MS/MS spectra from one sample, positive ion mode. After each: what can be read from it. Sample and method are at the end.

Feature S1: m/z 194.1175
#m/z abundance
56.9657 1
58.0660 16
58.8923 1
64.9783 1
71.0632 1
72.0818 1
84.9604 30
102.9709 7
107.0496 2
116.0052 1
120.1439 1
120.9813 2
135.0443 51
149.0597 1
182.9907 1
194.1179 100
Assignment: [M]+ of C11H16NO2; best candidate, uncertain: (4-carboxyphenyl)methyl-trimethylazanium, C[N+](C)(C)Cc1ccc(C(=O)O)cc1. (p = 0.53).
Peak assignments: m/z 58.0660 C3H8N+; m/z 107.0496 C7H7O+ (loss of C4H9NO); m/z 135.0443 C8H7O2+ (loss of C3H9N); m/z 194.1179 C11H16NO2+ (precursor)
Chance of each structure for C11H16NO2 [M]+: (4-carboxyphenyl)methyl-trimethylazanium, C[N+](C)(C)Cc1ccc(C(=O)O)cc1 0.53; (3-carboxyphenyl)methyl-trimethylazanium, C[N+](C)(C)Cc1cccc(C(=O)O)c1 0.05; none of these 0.42

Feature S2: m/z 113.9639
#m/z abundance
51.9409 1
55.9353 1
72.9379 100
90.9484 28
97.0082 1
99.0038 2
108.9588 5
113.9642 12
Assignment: Probably not a sample metabolite as such: iron adduct ion, FeC2H4NO+. (p = 0.97).

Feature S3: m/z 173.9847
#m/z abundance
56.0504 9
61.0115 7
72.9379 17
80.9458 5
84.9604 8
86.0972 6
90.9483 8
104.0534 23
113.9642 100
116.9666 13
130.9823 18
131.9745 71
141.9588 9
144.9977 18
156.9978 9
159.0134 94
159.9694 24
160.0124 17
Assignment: Likely inorganic or metal-containing ion. (p = 0.80).

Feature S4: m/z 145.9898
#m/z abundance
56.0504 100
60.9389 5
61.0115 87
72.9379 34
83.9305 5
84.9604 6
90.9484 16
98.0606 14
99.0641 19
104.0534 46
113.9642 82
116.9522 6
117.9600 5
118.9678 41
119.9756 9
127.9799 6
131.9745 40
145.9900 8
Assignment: Likely inorganic or metal-containing ion. (p = 0.65).

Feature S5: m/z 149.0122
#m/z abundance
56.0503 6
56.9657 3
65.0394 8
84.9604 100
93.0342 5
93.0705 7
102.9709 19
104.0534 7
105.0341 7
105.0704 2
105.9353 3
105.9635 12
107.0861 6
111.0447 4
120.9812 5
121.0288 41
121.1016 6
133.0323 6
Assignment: Precursor loses C2H6O to 102.9709. No formula scored well. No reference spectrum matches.

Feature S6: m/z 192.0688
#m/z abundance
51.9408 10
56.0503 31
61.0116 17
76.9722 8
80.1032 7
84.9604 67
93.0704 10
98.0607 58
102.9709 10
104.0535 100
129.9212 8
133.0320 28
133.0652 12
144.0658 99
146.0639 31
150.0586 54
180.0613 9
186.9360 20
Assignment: [M+H]+ of C7H13NO3S, probably N-acetyl-dl-methionine, CSCCC(NC(C)=O)C(=O)O. (p = 0.87).
Peak assignments: m/z 56.0503 C3H6N+; m/z 61.0116 C2H5S+; m/z 93.0704 C7H9+ (loss of H5NO3S); m/z 98.0607 C5H8NO+ (loss of C2H6O2S); m/z 104.0535 C4H10NS+ (loss of C3H4O3); m/z 133.0320 C5H9O2S+ (piece *C(CCSC)C(=O)O); m/z 144.0658 C6H10NO3+ (loss of CH4S); m/z 146.0639 C6H12NOS+ (loss of CH2O2); m/z 150.0586 C5H12NO2S+ (loss of C2H2O)
Chance of each structure for C7H13NO3S [M+H]+: N-acetyl-dl-methionine, CSCCC(NC(C)=O)C(=O)O 0.87; none of these 0.13

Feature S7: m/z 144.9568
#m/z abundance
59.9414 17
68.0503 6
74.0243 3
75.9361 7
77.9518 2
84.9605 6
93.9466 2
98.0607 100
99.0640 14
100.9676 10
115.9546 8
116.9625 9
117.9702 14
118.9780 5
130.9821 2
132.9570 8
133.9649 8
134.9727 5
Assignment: Likely inorganic or metal-containing ion. (p = 0.80).

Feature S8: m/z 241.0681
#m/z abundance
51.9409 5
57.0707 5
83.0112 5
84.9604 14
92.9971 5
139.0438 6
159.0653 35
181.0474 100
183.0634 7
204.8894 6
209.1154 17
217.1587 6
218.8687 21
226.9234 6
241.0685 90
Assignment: [M+Na]+ of C9H14O6, probably triacetin, CC(=O)OCC(COC(C)=O)OC(C)=O. Class: Glycerolipids. (p = 0.85).
Peak assignments: m/z 57.0707 C4H9+; m/z 83.0112 C2H4NaO2+; m/z 159.0653 C7H11O4+ (loss of C2H3NaO2); m/z 181.0474 C7H10NaO4+ (loss of C2H4O2); m/z 183.0634 C7H12NaO4+ (loss of C2H2O2); m/z 241.0685 C9H14NaO6+ (precursor)
Chance of each structure for C9H14O6 [M+Na]+: triacetin, CC(=O)OCC(COC(C)=O)OC(C)=O 0.85; none of these 0.15

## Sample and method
Instrument: Q Exactive
Preparation in this study: Chemical standards in a 96-well plate, analysed by LC-MS/MS on a Q Exactive, positive mode (p).
Method: Q Exactive, positive mode, LC-MS/MS
Run type: standard
Title: MSMS-Chooser - GNPS00006
Keywords: GNPS, Chemical Standards, MSMS-Chooser
